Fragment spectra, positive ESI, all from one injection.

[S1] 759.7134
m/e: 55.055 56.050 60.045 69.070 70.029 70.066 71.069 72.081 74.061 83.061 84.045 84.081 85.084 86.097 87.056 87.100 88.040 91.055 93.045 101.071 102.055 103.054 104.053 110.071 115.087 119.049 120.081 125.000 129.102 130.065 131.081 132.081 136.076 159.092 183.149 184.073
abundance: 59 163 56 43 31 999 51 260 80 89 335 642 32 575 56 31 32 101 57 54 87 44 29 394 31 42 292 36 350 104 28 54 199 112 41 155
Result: Fragments with one fitting formula: 159.092 C10H11N2+, 132.081 C9H10N+, 130.065 C9H8N+, 120.081 C8H10N+, 110.071 C5H8N3+, 102.055 C4H8NO2+, 101.071 C4H9N2O+, 93.045 C5H5N2+, 91.055 C7H7+, 87.056 C3H7N2O+, 86.097 C5H12N+, 84.081 C5H10N+, 84.045 C4H6NO+, 83.061 C4H7N2+, 74.061 C3H8NO+, 72.081 C4H10N+, 70.066 C4H8N+, 60.045 C2H6NO+, 56.050 C3H6N+, 55.055 C4H7+. Possible markers: 120.081 (phenylalanine immonium), 110.071 (histidine immonium), 84.081 (lysine or pipecolate immonium). Retention time: 5.9 min.

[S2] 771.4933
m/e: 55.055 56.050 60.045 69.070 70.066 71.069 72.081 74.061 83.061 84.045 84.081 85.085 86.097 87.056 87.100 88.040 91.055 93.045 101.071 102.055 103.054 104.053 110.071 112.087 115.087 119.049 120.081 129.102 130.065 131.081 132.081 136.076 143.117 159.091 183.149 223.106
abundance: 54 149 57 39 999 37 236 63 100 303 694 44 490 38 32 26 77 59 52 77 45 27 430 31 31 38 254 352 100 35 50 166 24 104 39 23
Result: Fragments with one fitting formula: 159.091 C10H11N2+, 130.065 C9H8N+, 120.081 C8H10N+, 110.071 C5H8N3+, 102.055 C4H8NO2+, 101.071 C4H9N2O+, 93.045 C5H5N2+, 91.055 C7H7+, 86.097 C5H12N+, 84.081 C5H10N+, 84.045 C4H6NO+, 83.061 C4H7N2+, 74.061 C3H8NO+, 72.081 C4H10N+, 70.066 C4H8N+, 60.045 C2H6NO+, 56.050 C3H6N+, 55.055 C4H7+. Possible markers: 120.081 (phenylalanine immonium), 110.071 (histidine immonium), 86.097 (leucine or isoleucine immonium). Retention time: 6.0 min.

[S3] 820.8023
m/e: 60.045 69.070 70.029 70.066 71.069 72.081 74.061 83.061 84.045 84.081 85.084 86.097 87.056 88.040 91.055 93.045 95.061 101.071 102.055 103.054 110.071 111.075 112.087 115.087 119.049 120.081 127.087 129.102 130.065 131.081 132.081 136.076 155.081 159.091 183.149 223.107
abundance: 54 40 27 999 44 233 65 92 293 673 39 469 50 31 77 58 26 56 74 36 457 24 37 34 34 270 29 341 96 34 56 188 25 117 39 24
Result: Fragments with one fitting formula: 159.091 C10H11N2+, 132.081 C9H10N+, 130.065 C9H8N+, 120.081 C8H10N+, 110.071 C5H8N3+, 102.055 C4H8NO2+, 101.071 C4H9N2O+, 93.045 C5H5N2+, 91.055 C7H7+, 87.056 C3H7N2O+, 86.097 C5H12N+, 84.081 C5H10N+, 84.045 C4H6NO+, 83.061 C4H7N2+, 74.061 C3H8NO+, 72.081 C4H10N+, 70.066 C4H8N+, 60.045 C2H6NO+. Possible markers: 120.081 (phenylalanine immonium), 110.071 (histidine immonium), 86.097 (leucine or isoleucine immonium). Retention time: 6.0 min.

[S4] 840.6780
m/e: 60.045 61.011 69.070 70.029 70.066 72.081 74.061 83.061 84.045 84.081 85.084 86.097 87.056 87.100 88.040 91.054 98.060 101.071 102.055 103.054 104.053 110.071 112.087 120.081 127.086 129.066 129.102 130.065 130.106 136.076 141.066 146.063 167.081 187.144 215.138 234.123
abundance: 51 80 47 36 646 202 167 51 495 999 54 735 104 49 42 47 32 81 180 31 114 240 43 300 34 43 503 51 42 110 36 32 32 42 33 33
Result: Fragments with one fitting formula: 130.065 C9H8N+, 120.081 C8H10N+, 110.071 C5H8N3+, 102.055 C4H8NO2+, 101.071 C4H9N2O+, 87.056 C3H7N2O+, 86.097 C5H12N+, 84.081 C5H10N+, 84.045 C4H6NO+, 83.061 C4H7N2+, 74.061 C3H8NO+, 72.081 C4H10N+, 70.066 C4H8N+, 60.045 C2H6NO+. Possible markers: 120.081 (phenylalanine immonium), 110.071 (histidine immonium), 86.097 (leucine or isoleucine immonium). Retention time: 6.1 min.

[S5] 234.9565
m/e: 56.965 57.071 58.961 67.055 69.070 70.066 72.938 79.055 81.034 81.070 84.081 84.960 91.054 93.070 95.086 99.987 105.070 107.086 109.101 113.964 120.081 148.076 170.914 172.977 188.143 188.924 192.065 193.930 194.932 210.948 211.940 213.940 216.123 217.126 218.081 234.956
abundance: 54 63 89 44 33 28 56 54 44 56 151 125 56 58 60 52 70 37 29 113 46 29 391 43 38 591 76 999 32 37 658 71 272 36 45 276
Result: Reads as inorganic or metal-containing ion. Confidence 0.80. Retention time: 5.9 min.

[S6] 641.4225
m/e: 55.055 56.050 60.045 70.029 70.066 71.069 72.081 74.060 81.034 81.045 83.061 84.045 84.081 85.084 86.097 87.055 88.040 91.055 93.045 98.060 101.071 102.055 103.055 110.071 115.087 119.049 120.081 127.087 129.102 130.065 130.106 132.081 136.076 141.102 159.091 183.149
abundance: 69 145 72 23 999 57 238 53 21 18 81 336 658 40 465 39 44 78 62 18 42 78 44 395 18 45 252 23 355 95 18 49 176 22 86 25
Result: Fragments with one fitting formula: 159.091 C10H11N2+, 130.065 C9H8N+, 120.081 C8H10N+, 110.071 C5H8N3+, 102.055 C4H8NO2+, 93.045 C5H5N2+, 91.055 C7H7+, 86.097 C5H12N+, 84.081 C5H10N+, 84.045 C4H6NO+, 83.061 C4H7N2+, 74.060 C3H8NO+, 72.081 C4H10N+, 70.066 C4H8N+, 60.045 C2H6NO+, 56.050 C3H6N+, 55.055 C4H7+. Possible markers: 120.081 (phenylalanine immonium), 110.071 (histidine immonium), 86.097 (leucine or isoleucine immonium). Ranked ion formulas (unconfirmed): C31H57N6O8+ 0.11. Retention time: 6.0 min.

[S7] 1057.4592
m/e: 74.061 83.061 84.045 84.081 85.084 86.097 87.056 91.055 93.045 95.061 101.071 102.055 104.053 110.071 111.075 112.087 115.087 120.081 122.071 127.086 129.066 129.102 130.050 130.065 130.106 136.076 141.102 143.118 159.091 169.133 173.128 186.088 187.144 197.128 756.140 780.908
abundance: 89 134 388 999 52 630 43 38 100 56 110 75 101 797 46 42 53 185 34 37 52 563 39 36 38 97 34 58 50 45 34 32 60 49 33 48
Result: Fragments with one fitting formula: 159.091 C10H11N2+, 129.066 C5H9N2O2+, 120.081 C8H10N+, 115.087 C5H11N2O+, 110.071 C5H8N3+, 102.055 C4H8NO2+, 101.071 C4H9N2O+, 95.061 C5H7N2+, 93.045 C5H5N2+, 86.097 C5H12N+, 84.081 C5H10N+, 84.045 C4H6NO+, 83.061 C4H7N2+, 74.061 C3H8NO+. Possible markers: 120.081 (phenylalanine immonium), 110.071 (histidine immonium), 86.097 (leucine or isoleucine immonium). Retention time: 6.0 min.

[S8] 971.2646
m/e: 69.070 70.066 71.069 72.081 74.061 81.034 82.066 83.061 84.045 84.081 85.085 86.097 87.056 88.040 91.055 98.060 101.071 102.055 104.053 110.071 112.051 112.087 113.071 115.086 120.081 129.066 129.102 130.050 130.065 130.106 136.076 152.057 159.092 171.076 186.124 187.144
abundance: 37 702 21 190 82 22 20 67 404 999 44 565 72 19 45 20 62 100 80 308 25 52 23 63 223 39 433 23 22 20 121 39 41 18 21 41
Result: Fragments with one fitting formula: 120.081 C8H10N+, 115.086 C5H11N2O+, 112.087 C5H10N3+, 110.071 C5H8N3+, 102.055 C4H8NO2+, 101.071 C4H9N2O+, 87.056 C3H7N2O+, 86.097 C5H12N+, 84.081 C5H10N+, 84.045 C4H6NO+, 83.061 C4H7N2+, 74.061 C3H8NO+, 72.081 C4H10N+, 70.066 C4H8N+. Possible markers: 120.081 (phenylalanine immonium), 110.071 (histidine immonium), 86.097 (leucine or isoleucine immonium). Retention time: 6.1 min.

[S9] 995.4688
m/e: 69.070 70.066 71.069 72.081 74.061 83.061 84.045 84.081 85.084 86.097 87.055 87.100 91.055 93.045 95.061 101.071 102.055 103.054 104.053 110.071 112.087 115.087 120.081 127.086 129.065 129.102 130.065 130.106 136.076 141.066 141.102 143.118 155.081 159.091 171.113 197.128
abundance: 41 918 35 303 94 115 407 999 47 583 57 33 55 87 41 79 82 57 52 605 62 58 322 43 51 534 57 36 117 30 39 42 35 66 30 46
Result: Fragments with one fitting formula: 159.091 C10H11N2+, 130.065 C9H8N+, 129.065 C5H9N2O2+, 120.081 C8H10N+, 115.087 C5H11N2O+, 110.071 C5H8N3+, 103.054 C8H7+, 102.055 C4H8NO2+, 101.071 C4H9N2O+, 93.045 C5H5N2+, 91.055 C7H7+, 87.055 C3H7N2O+, 86.097 C5H12N+, 84.081 C5H10N+, 84.045 C4H6NO+, 83.061 C4H7N2+, 74.061 C3H8NO+, 72.081 C4H10N+, 70.066 C4H8N+. Possible markers: 120.081 (phenylalanine immonium), 110.071 (histidine immonium), 86.097 (leucine or isoleucine immonium). Retention time: 6.1 min.

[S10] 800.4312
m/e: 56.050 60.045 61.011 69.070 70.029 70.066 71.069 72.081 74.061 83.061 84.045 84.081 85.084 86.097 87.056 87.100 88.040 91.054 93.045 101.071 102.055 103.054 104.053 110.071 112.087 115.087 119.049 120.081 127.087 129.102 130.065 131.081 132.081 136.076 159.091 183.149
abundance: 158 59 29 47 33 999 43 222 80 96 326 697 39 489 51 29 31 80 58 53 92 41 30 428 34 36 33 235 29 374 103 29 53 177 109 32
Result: Fragments with one fitting formula: 159.091 C10H11N2+, 132.081 C9H10N+, 130.065 C9H8N+, 120.081 C8H10N+, 110.071 C5H8N3+, 102.055 C4H8NO2+, 101.071 C4H9N2O+, 93.045 C5H5N2+, 91.054 C7H7+, 87.056 C3H7N2O+, 86.097 C5H12N+, 84.081 C5H10N+, 84.045 C4H6NO+, 83.061 C4H7N2+, 74.061 C3H8NO+, 72.081 C4H10N+, 70.066 C4H8N+, 60.045 C2H6NO+, 56.050 C3H6N+. Possible markers: 120.081 (phenylalanine immonium), 110.071 (histidine immonium), 84.081 (lysine or pipecolate immonium). Retention time: 6.0 min.

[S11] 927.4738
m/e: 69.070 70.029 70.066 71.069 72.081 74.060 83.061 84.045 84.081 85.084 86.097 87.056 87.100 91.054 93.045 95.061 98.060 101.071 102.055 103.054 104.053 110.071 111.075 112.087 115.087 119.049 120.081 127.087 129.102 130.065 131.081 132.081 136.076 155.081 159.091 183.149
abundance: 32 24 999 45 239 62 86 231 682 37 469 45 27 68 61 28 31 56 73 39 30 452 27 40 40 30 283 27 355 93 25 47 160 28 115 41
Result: Fragments with one fitting formula: 159.091 C10H11N2+, 130.065 C9H8N+, 120.081 C8H10N+, 110.071 C5H8N3+, 102.055 C4H8NO2+, 101.071 C4H9N2O+, 93.045 C5H5N2+, 91.054 C7H7+, 86.097 C5H12N+, 84.081 C5H10N+, 84.045 C4H6NO+, 83.061 C4H7N2+, 74.060 C3H8NO+, 72.081 C4H10N+, 70.066 C4H8N+. Possible markers: 120.081 (phenylalanine immonium), 110.071 (histidine immonium), 86.097 (leucine or isoleucine immonium). Retention time: 6.0 min.

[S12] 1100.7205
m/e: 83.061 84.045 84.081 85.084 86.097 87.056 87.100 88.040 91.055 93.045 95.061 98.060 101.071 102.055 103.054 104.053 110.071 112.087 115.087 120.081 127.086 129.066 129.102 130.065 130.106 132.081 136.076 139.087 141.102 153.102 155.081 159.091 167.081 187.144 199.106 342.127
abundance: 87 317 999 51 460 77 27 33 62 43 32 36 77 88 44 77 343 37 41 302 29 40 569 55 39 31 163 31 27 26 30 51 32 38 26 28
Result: Fragments with one fitting formula: 159.091 C10H11N2+, 130.065 C9H8N+, 120.081 C8H10N+, 110.071 C5H8N3+, 102.055 C4H8NO2+, 101.071 C4H9N2O+, 91.055 C7H7+, 87.056 C3H7N2O+, 86.097 C5H12N+, 84.081 C5H10N+, 84.045 C4H6NO+, 83.061 C4H7N2+. Possible markers: 120.081 (phenylalanine immonium), 110.071 (histidine immonium), 86.097 (leucine or isoleucine immonium). Retention time: 6.0 min.

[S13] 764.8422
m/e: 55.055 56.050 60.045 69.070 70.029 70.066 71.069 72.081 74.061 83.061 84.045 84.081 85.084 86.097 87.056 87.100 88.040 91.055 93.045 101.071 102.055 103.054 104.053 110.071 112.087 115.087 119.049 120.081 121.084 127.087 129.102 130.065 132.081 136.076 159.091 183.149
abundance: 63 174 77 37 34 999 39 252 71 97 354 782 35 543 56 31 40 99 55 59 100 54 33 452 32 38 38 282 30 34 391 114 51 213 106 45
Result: Fragments with one fitting formula: 159.091 C10H11N2+, 132.081 C9H10N+, 130.065 C9H8N+, 120.081 C8H10N+, 110.071 C5H8N3+, 103.054 C8H7+, 102.055 C4H8NO2+, 101.071 C4H9N2O+, 93.045 C5H5N2+, 91.055 C7H7+, 87.056 C3H7N2O+, 86.097 C5H12N+, 84.081 C5H10N+, 84.045 C4H6NO+, 83.061 C4H7N2+, 74.061 C3H8NO+, 72.081 C4H10N+, 70.066 C4H8N+, 60.045 C2H6NO+, 56.050 C3H6N+, 55.055 C4H7+. Possible markers: 120.081 (phenylalanine immonium), 110.071 (histidine immonium), 86.097 (leucine or isoleucine immonium). Retention time: 6.0 min.

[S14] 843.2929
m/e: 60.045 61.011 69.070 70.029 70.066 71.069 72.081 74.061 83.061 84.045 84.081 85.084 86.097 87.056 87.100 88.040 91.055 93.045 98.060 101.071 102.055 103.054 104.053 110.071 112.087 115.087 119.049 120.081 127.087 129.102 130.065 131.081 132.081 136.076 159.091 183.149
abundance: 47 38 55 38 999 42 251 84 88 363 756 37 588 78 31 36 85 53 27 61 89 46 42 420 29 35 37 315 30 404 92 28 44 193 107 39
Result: Fragments with one fitting formula: 159.091 C10H11N2+, 130.065 C9H8N+, 120.081 C8H10N+, 110.071 C5H8N3+, 102.055 C4H8NO2+, 101.071 C4H9N2O+, 93.045 C5H5N2+, 91.055 C7H7+, 87.056 C3H7N2O+, 86.097 C5H12N+, 84.081 C5H10N+, 84.045 C4H6NO+, 83.061 C4H7N2+, 74.061 C3H8NO+, 72.081 C4H10N+, 70.066 C4H8N+, 69.070 C5H9+. Possible markers: 120.081 (phenylalanine immonium), 110.071 (histidine immonium), 86.097 (leucine or isoleucine immonium). Retention time: 6.0 min.

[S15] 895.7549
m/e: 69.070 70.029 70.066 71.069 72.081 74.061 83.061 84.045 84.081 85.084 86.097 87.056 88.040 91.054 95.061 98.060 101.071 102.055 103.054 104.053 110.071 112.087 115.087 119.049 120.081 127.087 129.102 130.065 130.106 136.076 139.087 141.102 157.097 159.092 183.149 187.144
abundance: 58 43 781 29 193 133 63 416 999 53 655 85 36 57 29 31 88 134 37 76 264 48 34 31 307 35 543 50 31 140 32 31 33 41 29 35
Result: Fragments with one fitting formula: 120.081 C8H10N+, 110.071 C5H8N3+, 102.055 C4H8NO2+, 101.071 C4H9N2O+, 91.054 C7H7+, 87.056 C3H7N2O+, 86.097 C5H12N+, 84.081 C5H10N+, 84.045 C4H6NO+, 83.061 C4H7N2+, 74.061 C3H8NO+, 72.081 C4H10N+, 70.066 C4H8N+, 69.070 C5H9+. Possible markers: 120.081 (phenylalanine immonium), 110.071 (histidine immonium), 86.097 (leucine or isoleucine immonium). Retention time: 6.1 min.

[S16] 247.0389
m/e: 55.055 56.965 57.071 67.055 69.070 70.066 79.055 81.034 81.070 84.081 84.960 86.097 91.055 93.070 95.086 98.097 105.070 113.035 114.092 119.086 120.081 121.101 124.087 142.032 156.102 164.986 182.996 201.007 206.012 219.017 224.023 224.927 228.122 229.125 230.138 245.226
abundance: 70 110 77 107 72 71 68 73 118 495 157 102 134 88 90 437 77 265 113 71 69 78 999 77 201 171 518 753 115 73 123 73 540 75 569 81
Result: Fragments with one fitting formula: 113.035 C4H5N2O2+, 105.070 C8H9+, 95.086 C7H11+, 93.070 C7H9+, 91.055 C7H7+, 84.081 C5H10N+, 81.070 C6H9+, 81.034 C5H5O+, 79.055 C6H7+, 70.066 C4H8N+, 69.070 C5H9+, 67.055 C5H7+, 57.071 C4H9+, 55.055 C4H7+. Possible markers: 84.081 (lysine or pipecolate immonium). Retention time: 6.0 min.

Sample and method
Organism: Mus musculus
Mass spectrometer: Q Exactive Plus
Health: acute Chagas disease
Method: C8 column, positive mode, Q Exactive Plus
Time: 17 days after infection
Strain: C3H/HeJ
Material: oesophagus
Treatment: infected, benznidazole
Data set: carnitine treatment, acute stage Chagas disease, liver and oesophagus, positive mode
